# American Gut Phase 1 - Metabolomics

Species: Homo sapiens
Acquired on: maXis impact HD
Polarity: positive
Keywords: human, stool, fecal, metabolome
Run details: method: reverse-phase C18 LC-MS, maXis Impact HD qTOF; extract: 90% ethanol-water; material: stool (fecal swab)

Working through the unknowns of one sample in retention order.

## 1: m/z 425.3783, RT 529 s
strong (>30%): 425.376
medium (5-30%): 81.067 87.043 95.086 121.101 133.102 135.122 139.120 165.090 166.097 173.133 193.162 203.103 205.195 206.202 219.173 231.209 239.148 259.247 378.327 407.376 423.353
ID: Ion formula probably C30H49O+.

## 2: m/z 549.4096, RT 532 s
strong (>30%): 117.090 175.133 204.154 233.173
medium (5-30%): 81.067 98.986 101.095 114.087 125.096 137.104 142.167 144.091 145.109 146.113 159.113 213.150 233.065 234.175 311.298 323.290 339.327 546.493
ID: Low-mass fragments fit 125.096 C8H13O+.

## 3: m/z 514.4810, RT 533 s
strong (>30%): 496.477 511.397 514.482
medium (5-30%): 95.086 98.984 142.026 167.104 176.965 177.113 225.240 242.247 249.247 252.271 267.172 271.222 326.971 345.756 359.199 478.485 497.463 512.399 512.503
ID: Ion formula C31H64NO4+; adduct and structure open. This scan alone may not settle the call.

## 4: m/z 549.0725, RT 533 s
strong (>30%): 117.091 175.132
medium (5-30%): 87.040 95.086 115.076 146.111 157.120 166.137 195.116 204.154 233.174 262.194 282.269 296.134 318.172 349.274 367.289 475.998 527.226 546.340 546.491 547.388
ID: Low-mass fragments fit 117.091 C6H13O2+, 95.086 C7H11+.

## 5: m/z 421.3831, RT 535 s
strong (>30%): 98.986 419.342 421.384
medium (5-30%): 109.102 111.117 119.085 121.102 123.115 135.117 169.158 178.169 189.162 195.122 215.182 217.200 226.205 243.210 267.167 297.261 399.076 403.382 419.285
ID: Ion formula probably C31H49+. This scan alone may not settle the call.

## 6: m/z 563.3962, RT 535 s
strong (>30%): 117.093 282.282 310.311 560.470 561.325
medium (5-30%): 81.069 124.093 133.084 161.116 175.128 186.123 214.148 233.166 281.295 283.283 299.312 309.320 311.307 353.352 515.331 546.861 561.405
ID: Ion formula probably C33H55O7+. This scan alone may not settle the call. Some main peaks are unassigned, so the spectrum may be mixed.

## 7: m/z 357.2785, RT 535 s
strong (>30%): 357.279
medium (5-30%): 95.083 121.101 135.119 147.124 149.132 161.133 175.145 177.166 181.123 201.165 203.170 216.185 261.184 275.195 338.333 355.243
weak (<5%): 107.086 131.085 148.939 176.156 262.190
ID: Ion formula C24H37O2+; adduct and structure open.

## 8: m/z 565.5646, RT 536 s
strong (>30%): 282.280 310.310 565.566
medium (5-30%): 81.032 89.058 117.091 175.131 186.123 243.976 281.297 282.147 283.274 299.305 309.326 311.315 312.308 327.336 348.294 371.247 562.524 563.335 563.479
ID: [M+H]+ of C36H72N2O2; a weak lead is N-[2-(hexadecanoylamino)ethyl]octadecanamide, CCCCCCCCCCCCCCCCCC(=O)NCCNC(=O)CCCCCCCCCCCCCCC or something close to it. This scan alone may not settle the call. Confidence 0.69.
Ranked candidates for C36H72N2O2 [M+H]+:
  N-[2-(hexadecanoylamino)ethyl]octadecanamide, CCCCCCCCCCCCCCCCCC(=O)NCCNC(=O)CCCCCCCCCCCCCCC (0.69)
  none of these (0.31)
Peak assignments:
  117.091 = C6H13O2+
  282.280 = C18H36NO+
  283.274 = C17H35N2O+
  299.305 = C18H39N2O+
  309.326 = C20H41N2+
  310.310 = C20H40NO+
  327.336 = C20H43N2O+
  565.566 = C36H73N2O2+ precursor

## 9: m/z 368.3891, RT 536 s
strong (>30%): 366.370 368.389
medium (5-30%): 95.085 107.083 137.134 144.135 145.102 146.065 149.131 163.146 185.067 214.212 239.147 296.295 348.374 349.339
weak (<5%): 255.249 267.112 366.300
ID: Ion formula probably C24H50NO+. This scan alone may not settle the call.

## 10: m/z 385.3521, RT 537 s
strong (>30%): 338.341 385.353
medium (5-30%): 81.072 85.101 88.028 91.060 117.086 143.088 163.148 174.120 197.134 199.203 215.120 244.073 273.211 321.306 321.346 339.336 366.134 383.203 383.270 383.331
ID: Low-mass fragments fit 163.148 C12H19+, 85.101 C6H13+.

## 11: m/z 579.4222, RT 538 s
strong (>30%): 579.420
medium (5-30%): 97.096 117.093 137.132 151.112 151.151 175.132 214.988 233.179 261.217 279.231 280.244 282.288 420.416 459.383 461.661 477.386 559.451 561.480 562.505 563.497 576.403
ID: Low-mass fragments fit 151.112 C10H15O+, 137.132 C10H17+.

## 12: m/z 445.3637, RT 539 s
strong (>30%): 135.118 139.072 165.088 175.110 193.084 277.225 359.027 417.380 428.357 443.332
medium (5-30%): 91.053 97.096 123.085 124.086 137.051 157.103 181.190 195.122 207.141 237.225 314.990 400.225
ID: Low-mass fragments fit 91.053 C7H7+.

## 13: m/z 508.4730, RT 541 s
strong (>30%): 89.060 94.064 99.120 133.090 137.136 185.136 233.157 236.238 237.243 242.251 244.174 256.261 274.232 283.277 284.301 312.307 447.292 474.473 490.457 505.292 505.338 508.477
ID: Tentatively the lipid Cer 32:2;O2 (C32H61NO3, [M+H]+).

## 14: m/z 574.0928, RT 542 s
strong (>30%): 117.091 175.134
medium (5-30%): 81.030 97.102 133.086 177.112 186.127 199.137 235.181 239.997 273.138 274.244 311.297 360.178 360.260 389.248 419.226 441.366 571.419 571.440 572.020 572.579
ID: Low-mass fragments fit 97.102 C7H13+.

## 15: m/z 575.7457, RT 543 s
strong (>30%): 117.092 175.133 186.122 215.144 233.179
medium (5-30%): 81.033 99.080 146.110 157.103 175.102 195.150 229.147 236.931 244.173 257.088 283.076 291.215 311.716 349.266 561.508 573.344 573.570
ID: Low-mass fragments fit 117.092 C6H13O2+.

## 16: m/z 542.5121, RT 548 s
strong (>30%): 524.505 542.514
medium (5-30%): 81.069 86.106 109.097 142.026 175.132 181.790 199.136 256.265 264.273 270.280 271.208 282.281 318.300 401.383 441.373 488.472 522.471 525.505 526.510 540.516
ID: Ion formula C33H68NO4+; adduct and structure open. This scan alone may not settle the call.

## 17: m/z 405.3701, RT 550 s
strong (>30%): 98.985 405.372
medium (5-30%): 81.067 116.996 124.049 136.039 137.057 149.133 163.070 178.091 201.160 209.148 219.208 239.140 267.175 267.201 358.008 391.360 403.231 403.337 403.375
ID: Low-mass fragments fit 149.133 C11H17+, 124.049 C5H6N3O+.

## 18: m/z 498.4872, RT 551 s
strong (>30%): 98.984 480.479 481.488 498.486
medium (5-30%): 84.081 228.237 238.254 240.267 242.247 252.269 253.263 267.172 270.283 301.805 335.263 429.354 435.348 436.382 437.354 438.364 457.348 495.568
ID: Ion formula C31H64NO3+; adduct and structure open.

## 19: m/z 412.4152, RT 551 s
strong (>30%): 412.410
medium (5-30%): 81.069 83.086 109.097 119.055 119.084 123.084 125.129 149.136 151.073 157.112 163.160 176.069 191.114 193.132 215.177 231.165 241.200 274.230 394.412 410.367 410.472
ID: Low-mass fragments fit 83.086 C6H11+, 81.069 C6H9+.

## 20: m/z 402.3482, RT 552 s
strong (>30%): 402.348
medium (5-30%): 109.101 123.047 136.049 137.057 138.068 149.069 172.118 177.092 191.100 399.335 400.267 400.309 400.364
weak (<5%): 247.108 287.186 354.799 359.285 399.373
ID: Low-mass fragments fit 172.118 C6H14N5O+, 109.101 C8H13+.

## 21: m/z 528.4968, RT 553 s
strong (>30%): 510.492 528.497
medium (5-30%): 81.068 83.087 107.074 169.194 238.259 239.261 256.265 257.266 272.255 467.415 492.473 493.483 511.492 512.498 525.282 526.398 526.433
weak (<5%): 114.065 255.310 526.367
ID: Ion formula C32H66NO4+; adduct and structure open. This scan alone may not settle the call.

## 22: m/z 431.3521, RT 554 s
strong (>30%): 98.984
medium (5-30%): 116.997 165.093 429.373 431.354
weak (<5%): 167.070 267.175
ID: Ion formula probably C28H47O3+. This scan alone may not settle the call. Some main peaks are unassigned, so the spectrum may be mixed.
